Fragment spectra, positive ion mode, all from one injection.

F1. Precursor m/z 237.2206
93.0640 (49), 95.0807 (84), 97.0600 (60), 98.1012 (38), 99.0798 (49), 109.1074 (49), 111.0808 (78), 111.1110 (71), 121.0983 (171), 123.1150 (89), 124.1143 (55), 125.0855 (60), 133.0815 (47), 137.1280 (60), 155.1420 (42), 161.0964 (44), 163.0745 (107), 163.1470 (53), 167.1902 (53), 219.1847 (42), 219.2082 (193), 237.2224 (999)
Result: C16H29O+; most likely C16H28O as [M+H]+. No structure assigned. It comes off at 5.2 min.

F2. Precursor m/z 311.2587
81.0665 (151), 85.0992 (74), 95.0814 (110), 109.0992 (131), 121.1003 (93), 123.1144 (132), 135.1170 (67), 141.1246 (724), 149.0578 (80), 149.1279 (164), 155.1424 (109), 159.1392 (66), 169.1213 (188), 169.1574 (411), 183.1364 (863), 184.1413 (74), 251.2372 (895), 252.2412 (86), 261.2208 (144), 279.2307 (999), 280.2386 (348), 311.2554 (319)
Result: Tentatively the lipid FA 18:2;O methyl ester (C19H34O3, [M+H]+). (p = 0.50). It comes off at 5.2 min.
Fragment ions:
- 311.2554 = C19H35O3+ precursor
- 279.2307 = C18H31O2+
- 261.2208 = C18H29O+
- 251.2372 = C17H31O+
- 183.1364 = C11H19O2+
- 169.1574 = C11H21O+
- 169.1213 = C10H17O2+
- 155.1424 = C10H19O+
- 135.1170 = C10H15+
- 121.1003 = C9H13+
- 109.0992 = C8H13+
- 85.0992 = C6H13+

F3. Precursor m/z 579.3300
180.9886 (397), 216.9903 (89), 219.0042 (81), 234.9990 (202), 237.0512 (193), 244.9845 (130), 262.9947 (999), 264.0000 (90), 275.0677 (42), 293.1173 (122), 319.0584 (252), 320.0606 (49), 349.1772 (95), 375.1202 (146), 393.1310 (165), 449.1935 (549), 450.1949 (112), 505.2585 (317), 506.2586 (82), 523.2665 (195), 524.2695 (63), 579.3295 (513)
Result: Tentative composition C28H52O10P+. (p = 0.67). It comes off at 5.3 min.
Fragment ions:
- 579.3295 = C28H52O10P+ precursor
- 523.2665 = C24H44O10P+
- 505.2585 = C24H42O9P+
- 449.1935 = C20H34O9P+
- 393.1310 = C16H26O9P+
- 349.1772 = C16H30O6P+
- 293.1173 = C19H17O3+
- 244.9845 = C8H6O7P+
- 219.0042 = C7H8O6P+
- 216.9903 = C7H6O6P+
- 180.9886 = C4H6O6P+

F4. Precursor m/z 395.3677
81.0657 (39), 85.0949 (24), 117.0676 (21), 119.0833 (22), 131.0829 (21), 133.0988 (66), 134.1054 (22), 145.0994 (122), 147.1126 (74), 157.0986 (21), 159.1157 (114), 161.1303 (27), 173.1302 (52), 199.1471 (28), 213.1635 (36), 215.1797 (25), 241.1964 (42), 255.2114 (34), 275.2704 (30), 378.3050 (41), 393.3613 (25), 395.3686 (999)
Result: Tentative composition C29H47+. (p = 0.80). It comes off at 5.2 min.
Fragment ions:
- 275.2704 = C20H35+
- 255.2114 = C19H27+
- 241.1964 = C18H25+
- 215.1797 = C16H23+
- 213.1635 = C16H21+
- 199.1471 = C15H19+
- 173.1302 = C13H17+
- 161.1303 = C12H17+
- 159.1157 = C12H15+
- 145.0994 = C11H13+
- 119.0833 = C9H11+
- 117.0676 = C9H9+

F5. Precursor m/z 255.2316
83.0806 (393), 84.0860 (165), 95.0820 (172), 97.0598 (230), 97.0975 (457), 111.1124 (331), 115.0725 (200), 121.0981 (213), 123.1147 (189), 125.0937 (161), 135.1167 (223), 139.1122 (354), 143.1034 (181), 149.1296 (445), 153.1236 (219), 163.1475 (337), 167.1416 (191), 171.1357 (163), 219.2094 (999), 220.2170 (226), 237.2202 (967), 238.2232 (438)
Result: Ion formula C16H31O2+; adduct and structure open. Much of the strong signal is not assigned to this ion. It comes off at 5.2 min.

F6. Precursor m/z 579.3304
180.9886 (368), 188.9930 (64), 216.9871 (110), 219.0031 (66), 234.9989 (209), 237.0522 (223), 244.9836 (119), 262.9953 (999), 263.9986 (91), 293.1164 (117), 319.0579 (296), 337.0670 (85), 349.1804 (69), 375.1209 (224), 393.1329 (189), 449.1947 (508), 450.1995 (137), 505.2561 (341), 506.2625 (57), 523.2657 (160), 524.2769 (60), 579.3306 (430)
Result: Tentative composition C28H52O10P+. (p = 0.67). It comes off at 5.3 min.
Fragment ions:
- 579.3306 = C28H52O10P+ precursor
- 523.2657 = C24H44O10P+
- 505.2561 = C24H42O9P+
- 449.1947 = C20H34O9P+
- 393.1329 = C16H26O9P+
- 337.0670 = C12H18O9P+
- 244.9836 = C8H6O7P+
- 234.9989 = C7H8O7P+
- 219.0031 = C7H8O6P+
- 216.9871 = C7H6O6P+
- 188.9930 = C6H6O5P+
- 180.9886 = C4H6O6P+

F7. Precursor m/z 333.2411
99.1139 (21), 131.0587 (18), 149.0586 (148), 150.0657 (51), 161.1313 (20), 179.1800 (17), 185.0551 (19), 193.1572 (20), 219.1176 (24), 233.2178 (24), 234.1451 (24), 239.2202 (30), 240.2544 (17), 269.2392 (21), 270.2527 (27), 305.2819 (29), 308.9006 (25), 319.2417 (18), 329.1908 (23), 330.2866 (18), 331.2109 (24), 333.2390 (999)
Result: Ion formula C19H34NaO3+; adduct and structure open. Another ion of the same compound would help confirm this. It comes off at 5.3 min.

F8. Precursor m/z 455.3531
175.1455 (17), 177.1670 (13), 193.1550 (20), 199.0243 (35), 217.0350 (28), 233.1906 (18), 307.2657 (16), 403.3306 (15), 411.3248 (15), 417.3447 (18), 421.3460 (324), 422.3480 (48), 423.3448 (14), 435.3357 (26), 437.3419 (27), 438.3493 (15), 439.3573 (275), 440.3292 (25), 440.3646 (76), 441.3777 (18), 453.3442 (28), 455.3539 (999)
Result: Tentative composition C30H47O3+. This scan alone may not settle the call. It comes off at 5.3 min.

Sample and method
Sample origin: Homo sapiens
Instrument: maXis
Study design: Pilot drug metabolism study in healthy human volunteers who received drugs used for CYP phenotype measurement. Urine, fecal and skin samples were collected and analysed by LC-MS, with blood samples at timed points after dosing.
Clinical group: healthy
Material: skin
Data set: DrugMetabolism
Repository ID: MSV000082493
